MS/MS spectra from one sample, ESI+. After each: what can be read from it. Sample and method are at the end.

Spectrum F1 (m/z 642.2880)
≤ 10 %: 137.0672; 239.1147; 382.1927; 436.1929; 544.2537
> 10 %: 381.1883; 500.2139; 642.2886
Formula: undetermined. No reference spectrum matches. Retention time: 10.0 min.

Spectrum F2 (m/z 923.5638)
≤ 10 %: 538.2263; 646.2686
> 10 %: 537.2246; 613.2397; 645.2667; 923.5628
Likely formula C56H76N4O6 ([M+Na]+, ion C56H76N4NaO6+). This ion alone may not settle the call. (p = 0.88). Retention time: 21.5 min.
Peak formulas, by exact mass: 923.5628 = precursor; 613.2397 = C35H34N4NaO5+

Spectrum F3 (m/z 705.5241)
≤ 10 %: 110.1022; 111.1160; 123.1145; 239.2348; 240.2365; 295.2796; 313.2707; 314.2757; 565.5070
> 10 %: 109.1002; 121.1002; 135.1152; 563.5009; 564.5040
Mass differences fit C2H8NO4P to 564.5040. Low-mass fragments fit 111.1160 C8H15+. Formula: undetermined. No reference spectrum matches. Retention time: 23.5 min.

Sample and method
Study organism: Environmental
Mass spectrometer: Agilent 6545 LC/Q-TOF
Medium: GAM medium
Title: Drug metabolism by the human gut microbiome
Keywords: Human microbiome, drug metabolism
Repository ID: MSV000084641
